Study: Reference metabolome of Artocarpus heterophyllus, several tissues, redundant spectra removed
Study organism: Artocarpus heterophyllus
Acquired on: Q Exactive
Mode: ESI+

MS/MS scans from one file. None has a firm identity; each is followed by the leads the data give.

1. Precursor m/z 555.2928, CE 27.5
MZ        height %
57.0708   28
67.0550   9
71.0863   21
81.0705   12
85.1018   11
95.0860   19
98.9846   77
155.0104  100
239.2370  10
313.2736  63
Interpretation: Probably LPI 16:0, C25H49O12P, as [M+H-H2O]+.
Peaks:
m/z 313.2736 C19H37O3+
m/z 239.2370 C16H31O+
m/z 155.0104 C3H8O5P+
m/z 98.9846 H4O4P+
m/z 95.0860 C7H11+
m/z 85.1018 C6H13+
m/z 81.0705 C6H9+
m/z 71.0863 C5H11+
m/z 67.0550 C5H7+
m/z 57.0708 C4H9+

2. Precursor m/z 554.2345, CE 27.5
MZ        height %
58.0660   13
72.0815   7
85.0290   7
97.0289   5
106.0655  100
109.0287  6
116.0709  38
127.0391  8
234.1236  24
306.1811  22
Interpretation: Fragments with one fitting formula: 127.0391 C6H7O3+, 116.0709 C5H10NO2+, 109.0287 C6H5O2+, 106.0655 C7H8N+, 97.0289 C5H5O2+, 85.0290 C4H5O2+. Ranked ion formulas (unconfirmed): C25H36N3O11+ 0.09. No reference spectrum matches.

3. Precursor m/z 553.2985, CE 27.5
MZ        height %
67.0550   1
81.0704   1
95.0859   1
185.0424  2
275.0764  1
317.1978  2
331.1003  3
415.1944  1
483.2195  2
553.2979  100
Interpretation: Ion formula probably C27H46NaO10+.
Peaks:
m/z 553.2979 precursor
m/z 415.1944 C18H32NaO9+ loss of C9H14O
m/z 331.1003 C12H20NaO9+
m/z 275.0764 C11H15O8+
m/z 185.0424 C6H10NaO5+
m/z 95.0859 C7H11+
m/z 81.0704 C6H9+
m/z 67.0550 C5H7+

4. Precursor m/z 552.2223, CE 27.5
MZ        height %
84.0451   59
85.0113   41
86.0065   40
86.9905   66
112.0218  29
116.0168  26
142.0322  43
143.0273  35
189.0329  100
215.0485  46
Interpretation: Ion formula probably C22H38N3O11S+.
Peaks:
m/z 215.0485 C8H11N2O3S+
m/z 189.0329 C6H9N2O3S+
m/z 143.0273 C5H7N2OS+
m/z 142.0322 C6H8NOS+
m/z 116.0168 C4H6NOS+
m/z 112.0218 C5H6NS+
m/z 86.9905 C3H3OS+
m/z 86.0065 C3H4NS+
m/z 85.0113 C4H5S+
m/z 84.0451 C4H6NO+

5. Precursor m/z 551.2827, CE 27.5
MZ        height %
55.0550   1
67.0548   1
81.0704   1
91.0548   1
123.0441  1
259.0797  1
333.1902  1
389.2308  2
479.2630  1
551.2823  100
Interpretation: Ion formula probably C27H44NaO10+.
Peaks:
m/z 551.2823 precursor
m/z 479.2630 C24H40NaO8+ loss of C3H4O2
m/z 389.2308 C21H34NaO5+ loss of C6H10O5
m/z 259.0797 C9H16NaO7+
m/z 123.0441 C7H7O2+
m/z 91.0548 C7H7+
m/z 81.0704 C6H9+
m/z 67.0548 C5H7+
m/z 55.0550 C4H7+

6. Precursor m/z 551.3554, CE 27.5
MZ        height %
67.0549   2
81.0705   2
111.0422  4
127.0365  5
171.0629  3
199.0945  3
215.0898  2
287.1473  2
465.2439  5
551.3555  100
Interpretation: Ion formula probably C29H52NaO8+.
Peaks:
m/z 551.3555 precursor
m/z 287.1473 C12H24NaO6+
m/z 215.0898 C8H16NaO5+
m/z 199.0945 C8H16NaO4+
m/z 171.0629 C6H12NaO4+
m/z 127.0365 C4H8NaO3+
m/z 111.0422 C4H8NaO2+
m/z 81.0705 C6H9+
m/z 67.0549 C5H7+

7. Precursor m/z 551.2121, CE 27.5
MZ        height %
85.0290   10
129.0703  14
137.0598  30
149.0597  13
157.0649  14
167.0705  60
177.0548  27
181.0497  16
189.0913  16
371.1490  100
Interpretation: Likely formula C27H34O12 ([M+H]+, ion C27H35O12+).
Possible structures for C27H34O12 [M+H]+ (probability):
0.06 COc1cc(CC2COC(=O)C2Cc2cc(OC)c(O)c(OC)c2)ccc1OC1OC(CO)C(O)C(O)C1O (in silico)
0.04 COc1cc(CC2COC(=O)C2Cc2cc(OC)c(OC3OC(CO)C(O)C(O)C3O)c(OC)c2)ccc1O (in silico)
0.90 other
Peaks:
m/z 371.1490 C21H23O6+ loss of C6H12O6
m/z 189.0913 C12H13O2+
m/z 181.0497 C9H9O4+
m/z 177.0548 C10H9O3+
m/z 167.0705 C9H11O3+
m/z 157.0649 C11H9O+
m/z 149.0597 C9H9O2+
m/z 137.0598 C8H9O2+
m/z 129.0703 C10H9+
m/z 85.0290 C4H5O2+

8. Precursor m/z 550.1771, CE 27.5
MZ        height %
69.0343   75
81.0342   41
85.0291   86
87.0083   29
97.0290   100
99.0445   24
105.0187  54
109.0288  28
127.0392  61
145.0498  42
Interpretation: Likely formula C22H28O15 ([M+NH4]+, ion C22H32NO15+).
Peaks:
m/z 145.0498 C6H9O4+
m/z 127.0392 C6H7O3+
m/z 109.0288 C6H5O2+
m/z 105.0187 C3H5O4+
m/z 99.0445 C5H7O2+
m/z 97.0290 C5H5O2+
m/z 87.0083 C3H3O3+
m/z 85.0291 C4H5O2+
m/z 81.0342 C5H5O+
m/z 69.0343 C4H5O+

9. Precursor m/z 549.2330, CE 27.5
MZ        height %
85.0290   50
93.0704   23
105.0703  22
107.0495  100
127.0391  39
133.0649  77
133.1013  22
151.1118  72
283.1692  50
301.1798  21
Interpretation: Likely formula C28H36O11 ([M+H]+, ion C28H37O11+).
Peaks:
m/z 301.1798 C19H25O3+
m/z 283.1692 C19H23O2+
m/z 151.1118 C10H15O+
m/z 133.1013 C10H13+
m/z 133.0649 C9H9O+
m/z 127.0391 C6H7O3+
m/z 107.0495 C7H7O+
m/z 105.0703 C8H9+
m/z 93.0704 C7H9+
m/z 85.0290 C4H5O2+

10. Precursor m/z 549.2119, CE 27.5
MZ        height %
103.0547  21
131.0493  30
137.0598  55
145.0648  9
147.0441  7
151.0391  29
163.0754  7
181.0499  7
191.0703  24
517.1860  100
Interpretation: Precursor loses CH4O to 517.1860. Ranked ion formulas (unconfirmed): C31H33O9+ 0.84. The first would be C31H32O9 as [M+H]+. If C31H33O9+: main product ions: 517.1860 C30H29O8+, 191.0703 C11H11O3+, 181.0499 C9H9O4+, 163.0754 C10H11O2+, 151.0391 C8H7O3+, 147.0441 C9H7O2+, 145.0648 C10H9O+, 137.0598 C8H9O2+, 131.0493 C9H7O+, 103.0547 C8H7+. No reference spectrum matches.

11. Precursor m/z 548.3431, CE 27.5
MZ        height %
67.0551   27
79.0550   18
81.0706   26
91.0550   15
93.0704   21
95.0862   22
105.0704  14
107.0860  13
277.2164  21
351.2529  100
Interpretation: Tentatively the lipid MGMG 18:3;O (C27H46O10, [M+NH4]+).
Peaks:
m/z 351.2529 C21H35O4+ loss of C6H15NO6
m/z 277.2164 C18H29O2+
m/z 107.0860 C8H11+
m/z 105.0704 C8H9+
m/z 95.0862 C7H11+
m/z 93.0704 C7H9+
m/z 91.0550 C7H7+
m/z 81.0706 C6H9+
m/z 79.0550 C6H7+
m/z 67.0551 C5H7+

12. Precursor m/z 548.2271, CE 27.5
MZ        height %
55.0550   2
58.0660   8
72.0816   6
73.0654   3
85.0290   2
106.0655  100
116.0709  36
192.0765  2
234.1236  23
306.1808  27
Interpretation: Fragments with one fitting formula: 116.0709 C5H10NO2+, 106.0655 C7H8N+. No formula scored well. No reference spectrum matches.

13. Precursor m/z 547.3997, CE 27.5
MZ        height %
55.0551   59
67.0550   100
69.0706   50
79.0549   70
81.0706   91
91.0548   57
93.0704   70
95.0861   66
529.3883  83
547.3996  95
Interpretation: Ion formula probably C33H55O6+.
Peaks:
m/z 547.3996 precursor
m/z 529.3883 C33H53O5+ loss of H2O
m/z 95.0861 C7H11+
m/z 93.0704 C7H9+
m/z 91.0548 C7H7+
m/z 81.0706 C6H9+
m/z 79.0549 C6H7+
m/z 69.0706 C5H9+
m/z 67.0550 C5H7+
m/z 55.0551 C4H7+

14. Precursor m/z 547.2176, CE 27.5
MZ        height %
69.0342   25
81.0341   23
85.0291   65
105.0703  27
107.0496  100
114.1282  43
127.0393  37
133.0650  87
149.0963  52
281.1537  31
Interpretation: Likely formula C28H34O11 ([M+H]+, ion C28H35O11+).
Peaks:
m/z 281.1537 C19H21O2+
m/z 149.0963 C10H13O+
m/z 133.0650 C9H9O+
m/z 127.0393 C6H7O3+
m/z 107.0496 C7H7O+
m/z 105.0703 C8H9+
m/z 85.0291 C4H5O2+
m/z 81.0341 C5H5O+
m/z 69.0342 C4H5O+

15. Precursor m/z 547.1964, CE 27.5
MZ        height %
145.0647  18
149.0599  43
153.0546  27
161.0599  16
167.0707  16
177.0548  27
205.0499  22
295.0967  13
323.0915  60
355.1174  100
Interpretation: Ranked ion formulas (unconfirmed): C31H31O9+ 0.80. The first would be C31H30O9 as [M+H]+. If C31H31O9+: main product ions: 355.1174 C20H19O6+, 323.0915 C19H15O5+, 295.0967 C18H15O4+, 205.0499 C11H9O4+, 177.0548 C10H9O3+, 167.0707 C9H11O3+, 161.0599 C10H9O2+, 153.0546 C8H9O3+, 149.0599 C9H9O2+, 145.0647 C10H9O+. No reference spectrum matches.

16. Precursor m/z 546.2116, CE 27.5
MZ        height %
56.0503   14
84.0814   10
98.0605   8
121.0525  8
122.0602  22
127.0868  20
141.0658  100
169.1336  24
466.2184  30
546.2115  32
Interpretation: Fragments with one fitting formula: 169.1336 C9H17N2O+, 141.0658 C6H9N2O2+, 127.0868 C6H11N2O+, 122.0602 C7H8NO+, 98.0605 C5H8NO+, 84.0814 C5H10N+. Ranked ion formulas (unconfirmed): C23H36N3O10S+ 0.08. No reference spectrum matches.

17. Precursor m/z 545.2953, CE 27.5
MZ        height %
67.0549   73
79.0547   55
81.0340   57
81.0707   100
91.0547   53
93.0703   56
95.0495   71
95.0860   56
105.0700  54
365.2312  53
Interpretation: Likely formula C27H44O11 ([M+H]+, ion C27H45O11+).
Peaks:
m/z 105.0700 C8H9+
m/z 95.0860 C7H11+
m/z 95.0495 C6H7O+
m/z 93.0703 C7H9+
m/z 91.0547 C7H7+
m/z 81.0707 C6H9+
m/z 81.0340 C5H5O+
m/z 79.0547 C6H7+
m/z 67.0549 C5H7+

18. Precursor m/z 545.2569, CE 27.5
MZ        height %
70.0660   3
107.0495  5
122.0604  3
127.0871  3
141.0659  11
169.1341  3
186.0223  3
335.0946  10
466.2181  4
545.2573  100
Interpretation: Fragments with one fitting formula: 169.1341 C9H17N2O+, 141.0659 C6H9N2O2+, 127.0871 C6H11N2O+, 122.0604 C7H8NO+, 107.0495 C7H7O+. No formula scored well. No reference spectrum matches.

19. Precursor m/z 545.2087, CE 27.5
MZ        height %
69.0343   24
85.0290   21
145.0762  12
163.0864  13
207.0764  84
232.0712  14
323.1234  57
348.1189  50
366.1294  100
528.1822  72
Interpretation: Likely formula C22H29N3O12 ([M+NH4]+, ion C22H33N4O12+).
Peaks:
m/z 528.1822 C22H30N3O12+ loss of NH3
m/z 366.1294 C16H20N3O7+ loss of C6H13NO5
m/z 348.1189 C16H18N3O6+ loss of C6H15NO6
m/z 323.1234 C15H19N2O6+
m/z 232.0712 C11H10N3O3+
m/z 207.0764 C10H11N2O3+
m/z 163.0864 C9H11N2O+
m/z 145.0762 C9H9N2+
m/z 85.0290 C4H5O2+
m/z 69.0343 C4H5O+

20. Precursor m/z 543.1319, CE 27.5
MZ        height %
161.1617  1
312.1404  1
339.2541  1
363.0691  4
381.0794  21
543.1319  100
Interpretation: Likely formula C21H28O15 ([M+Na]+, ion C21H28NaO15+).
Peaks:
m/z 543.1319 precursor
m/z 381.0794 C15H18NaO10+ loss of C6H10O5
m/z 363.0691 C15H16NaO9+ loss of C6H12O6

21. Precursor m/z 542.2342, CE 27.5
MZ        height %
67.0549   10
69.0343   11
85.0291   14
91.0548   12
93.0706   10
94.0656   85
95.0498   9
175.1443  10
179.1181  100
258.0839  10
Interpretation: Fragments with one fitting formula: 95.0498 C6H7O+, 94.0656 C6H8N+, 91.0548 C7H7+. No formula scored well. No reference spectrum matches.

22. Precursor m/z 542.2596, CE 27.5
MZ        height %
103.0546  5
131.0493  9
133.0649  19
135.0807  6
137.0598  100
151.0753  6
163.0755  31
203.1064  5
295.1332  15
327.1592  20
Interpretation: [M+NH4]+ of C26H36O11; a weak lead is Secoisolariciresinol monoglucoside, COc1cc(CC(CO)C(COC2OC(CO)C(O)C(O)C2O)Cc2ccc(O)c(OC)c2)ccc1O or something close to it.
Possible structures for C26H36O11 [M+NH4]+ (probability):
0.22 Secoisolariciresinol monoglucoside, COc1cc(CC(CO)C(COC2OC(CO)C(O)C(O)C2O)Cc2ccc(O)c(OC)c2)ccc1O
0.03 COc1cc(CC(CO)C(CO)Cc2ccc(OC3OC(CO)C(O)C(O)C3O)c(OC)c2)ccc1O
0.75 other
Peaks:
m/z 295.1332 C19H19O3+
m/z 203.1064 C13H15O2+
m/z 163.0755 C10H11O2+
m/z 151.0753 C9H11O2+
m/z 137.0598 C8H9O2+
m/z 135.0807 C9H11O+
m/z 133.0649 C9H9O+
m/z 131.0493 C9H7O+
m/z 103.0546 C8H7+

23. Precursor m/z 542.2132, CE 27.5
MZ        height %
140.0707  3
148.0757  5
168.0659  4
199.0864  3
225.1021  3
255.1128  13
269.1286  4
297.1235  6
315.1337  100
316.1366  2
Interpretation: Ranked ion formulas (unconfirmed): C27H32N3O9+ 0.34. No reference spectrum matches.

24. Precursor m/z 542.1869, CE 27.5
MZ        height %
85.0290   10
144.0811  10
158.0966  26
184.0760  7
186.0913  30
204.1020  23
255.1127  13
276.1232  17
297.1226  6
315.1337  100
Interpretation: Ion formula probably C24H32NO13+.

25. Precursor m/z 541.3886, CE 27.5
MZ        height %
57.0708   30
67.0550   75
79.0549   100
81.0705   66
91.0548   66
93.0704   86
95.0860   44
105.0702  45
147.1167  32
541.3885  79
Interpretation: Ion formula probably C34H53O5+.
Peaks:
m/z 541.3885 precursor
m/z 147.1167 C11H15+
m/z 105.0702 C8H9+
m/z 95.0860 C7H11+
m/z 93.0704 C7H9+
m/z 91.0548 C7H7+
m/z 81.0705 C6H9+
m/z 79.0549 C6H7+
m/z 67.0550 C5H7+
m/z 57.0708 C4H9+

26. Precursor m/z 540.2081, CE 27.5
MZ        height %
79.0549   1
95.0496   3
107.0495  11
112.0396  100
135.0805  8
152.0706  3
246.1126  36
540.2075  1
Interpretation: Ranked ion formulas (unconfirmed): C25H34NO12+ 0.87. The first would be C25H30O12 as [M+NH4]+. If C25H34NO12+: assigned ions: 246.1126 C14H16NO3+, 135.0805 C9H11O+, 107.0495 C7H7O+. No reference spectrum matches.

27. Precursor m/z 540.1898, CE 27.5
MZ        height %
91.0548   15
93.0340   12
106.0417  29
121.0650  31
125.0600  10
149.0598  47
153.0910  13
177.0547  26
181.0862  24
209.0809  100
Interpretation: Fragments with one fitting formula: 125.0600 C7H9O2+, 121.0650 C8H9O+, 93.0340 C6H5O+, 91.0548 C7H7+. Ranked ion formulas (unconfirmed): C25H34NO10S+ 0.42. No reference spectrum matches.

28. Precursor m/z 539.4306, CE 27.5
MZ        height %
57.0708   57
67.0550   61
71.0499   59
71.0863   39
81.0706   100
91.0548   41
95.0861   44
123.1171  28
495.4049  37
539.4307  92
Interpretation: Fragments with one fitting formula: 123.1171 C9H15+, 95.0861 C7H11+, 91.0548 C7H7+. Often a marker: 91.0548 (benzyl or tropylium); isomers are possible. No formula scored well. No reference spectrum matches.

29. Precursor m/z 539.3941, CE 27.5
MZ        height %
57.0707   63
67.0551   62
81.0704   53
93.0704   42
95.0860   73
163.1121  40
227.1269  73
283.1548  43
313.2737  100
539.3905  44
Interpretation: Ion formula probably C31H55O7+.
Peaks:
m/z 539.3905 precursor
m/z 313.2737 C19H37O3+
m/z 283.1548 C15H23O5+
m/z 163.1121 C11H15O+
m/z 95.0860 C7H11+
m/z 93.0704 C7H9+
m/z 81.0704 C6H9+
m/z 67.0551 C5H7+
m/z 57.0707 C4H9+

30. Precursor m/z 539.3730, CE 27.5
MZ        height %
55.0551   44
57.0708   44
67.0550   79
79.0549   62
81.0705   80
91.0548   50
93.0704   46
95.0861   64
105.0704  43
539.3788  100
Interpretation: Fragments with one fitting formula: 105.0704 C8H9+, 95.0861 C7H11+, 93.0704 C7H9+, 91.0548 C7H7+, 81.0705 C6H9+, 79.0549 C6H7+. Often a marker: 91.0548 (benzyl or tropylium); isomers are possible. No formula scored well. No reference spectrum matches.

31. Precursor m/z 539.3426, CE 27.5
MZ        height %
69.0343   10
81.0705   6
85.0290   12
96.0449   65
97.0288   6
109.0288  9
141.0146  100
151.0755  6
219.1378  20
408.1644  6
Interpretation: Fragments with one fitting formula: 109.0288 C6H5O2+, 97.0288 C5H5O2+, 96.0449 C5H6NO+, 85.0290 C4H5O2+. No formula scored well. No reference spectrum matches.

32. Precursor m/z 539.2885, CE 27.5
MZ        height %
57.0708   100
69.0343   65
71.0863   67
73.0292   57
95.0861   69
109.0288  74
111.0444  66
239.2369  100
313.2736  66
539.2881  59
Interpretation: Fragments with one fitting formula: 111.0444 C6H7O2+, 109.0288 C6H5O2+, 95.0861 C7H11+. No formula scored well. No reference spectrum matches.

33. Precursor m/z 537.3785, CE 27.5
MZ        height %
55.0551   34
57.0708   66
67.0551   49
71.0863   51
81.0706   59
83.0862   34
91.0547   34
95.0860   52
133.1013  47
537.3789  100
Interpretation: Fragments with one fitting formula: 133.1013 C10H13+, 95.0860 C7H11+, 91.0547 C7H7+. Often a marker: 91.0547 (benzyl or tropylium); isomers are possible. No formula scored well. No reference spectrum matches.

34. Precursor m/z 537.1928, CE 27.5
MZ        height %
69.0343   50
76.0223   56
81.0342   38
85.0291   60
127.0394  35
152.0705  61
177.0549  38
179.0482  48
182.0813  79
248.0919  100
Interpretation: Fragments with one fitting formula: 152.0705 C8H10NO2+, 127.0394 C6H7O3+. No formula scored well. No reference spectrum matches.
